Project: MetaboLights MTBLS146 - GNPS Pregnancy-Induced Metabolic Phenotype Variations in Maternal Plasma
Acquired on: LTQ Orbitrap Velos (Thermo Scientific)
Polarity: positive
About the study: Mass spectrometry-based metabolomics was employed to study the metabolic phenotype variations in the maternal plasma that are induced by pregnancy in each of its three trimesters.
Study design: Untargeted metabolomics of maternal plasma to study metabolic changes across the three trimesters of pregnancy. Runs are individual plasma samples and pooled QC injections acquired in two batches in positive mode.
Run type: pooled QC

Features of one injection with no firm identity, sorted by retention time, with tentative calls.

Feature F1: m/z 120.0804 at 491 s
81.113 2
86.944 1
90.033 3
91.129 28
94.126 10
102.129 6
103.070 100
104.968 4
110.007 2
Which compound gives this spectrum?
Best ion formula, uncertain: C8H10N+. A better scan would help confirm this. Much of the strong signal is not assigned to this ion.

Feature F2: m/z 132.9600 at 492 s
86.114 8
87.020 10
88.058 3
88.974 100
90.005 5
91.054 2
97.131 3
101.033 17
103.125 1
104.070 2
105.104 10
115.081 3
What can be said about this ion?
Likely inorganic or metal-containing ion. A better scan would help confirm this.

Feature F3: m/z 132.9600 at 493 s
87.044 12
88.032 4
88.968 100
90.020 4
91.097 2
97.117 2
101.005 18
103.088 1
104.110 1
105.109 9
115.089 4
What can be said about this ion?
Likely inorganic or metal-containing ion. A better scan would help confirm this.

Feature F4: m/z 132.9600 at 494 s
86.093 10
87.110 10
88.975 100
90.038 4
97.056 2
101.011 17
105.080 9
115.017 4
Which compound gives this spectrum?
Likely inorganic or metal-containing ion. A better scan would help confirm this.

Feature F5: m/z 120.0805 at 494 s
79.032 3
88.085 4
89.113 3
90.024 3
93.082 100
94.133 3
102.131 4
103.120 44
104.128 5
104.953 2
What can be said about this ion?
Best ion formula, uncertain: C8H10N+. A better scan would help confirm this. Much of the strong signal is not assigned to this ion.

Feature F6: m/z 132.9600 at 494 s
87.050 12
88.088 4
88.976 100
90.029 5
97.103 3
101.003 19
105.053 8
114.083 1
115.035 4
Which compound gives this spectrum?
Likely inorganic or metal-containing ion. A better scan would help confirm this.

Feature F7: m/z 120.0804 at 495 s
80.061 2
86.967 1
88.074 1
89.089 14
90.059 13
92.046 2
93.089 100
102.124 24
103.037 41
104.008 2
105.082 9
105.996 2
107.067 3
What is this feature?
Best ion formula, uncertain: C8H10N+. A better scan would help confirm this. Much of the strong signal is not assigned to this ion.

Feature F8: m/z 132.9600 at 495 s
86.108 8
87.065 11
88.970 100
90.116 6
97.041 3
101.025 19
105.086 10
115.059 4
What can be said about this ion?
Likely inorganic or metal-containing ion. A better scan would help confirm this.

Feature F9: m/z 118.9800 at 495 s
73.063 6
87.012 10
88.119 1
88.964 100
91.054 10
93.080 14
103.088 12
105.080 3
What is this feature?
Likely inorganic or metal-containing ion. A better scan would help confirm this.

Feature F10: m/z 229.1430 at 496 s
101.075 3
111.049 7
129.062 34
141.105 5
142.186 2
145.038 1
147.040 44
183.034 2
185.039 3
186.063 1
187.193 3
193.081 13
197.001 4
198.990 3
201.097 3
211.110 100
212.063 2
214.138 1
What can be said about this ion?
Best ion formula, uncertain: C12H21O4+. A better scan would help confirm this. Much of the strong signal is not assigned to this ion.

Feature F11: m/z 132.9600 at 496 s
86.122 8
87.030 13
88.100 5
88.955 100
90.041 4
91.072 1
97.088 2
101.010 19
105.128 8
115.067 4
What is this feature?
Likely inorganic or metal-containing ion. A better scan would help confirm this.

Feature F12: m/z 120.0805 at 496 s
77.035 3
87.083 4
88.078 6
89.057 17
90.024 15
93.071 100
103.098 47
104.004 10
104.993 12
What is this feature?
Best ion formula, uncertain: C8H10N+. A better scan would help confirm this. Much of the strong signal is not assigned to this ion.

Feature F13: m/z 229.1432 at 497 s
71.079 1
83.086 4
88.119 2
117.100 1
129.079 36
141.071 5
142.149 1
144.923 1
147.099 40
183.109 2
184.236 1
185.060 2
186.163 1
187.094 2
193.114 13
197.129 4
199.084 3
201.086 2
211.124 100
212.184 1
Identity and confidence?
Composition C12H21O4+; not identified further. A better scan would help confirm this. Much of the strong signal is not assigned to this ion.

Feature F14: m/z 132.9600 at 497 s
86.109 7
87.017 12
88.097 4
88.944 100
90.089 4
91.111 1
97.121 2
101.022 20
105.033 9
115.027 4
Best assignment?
Likely inorganic or metal-containing ion. A better scan would help confirm this.

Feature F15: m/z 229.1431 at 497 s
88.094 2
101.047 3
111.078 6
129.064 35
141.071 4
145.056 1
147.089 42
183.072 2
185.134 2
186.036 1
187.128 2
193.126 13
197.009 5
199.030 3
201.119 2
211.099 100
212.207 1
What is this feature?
Best ion formula, uncertain: C12H21O4+. A better scan would help confirm this. Much of the strong signal is not assigned to this ion.

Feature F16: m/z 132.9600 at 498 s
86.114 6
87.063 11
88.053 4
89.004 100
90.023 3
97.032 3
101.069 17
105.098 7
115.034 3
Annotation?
Likely inorganic or metal-containing ion. A better scan would help confirm this.
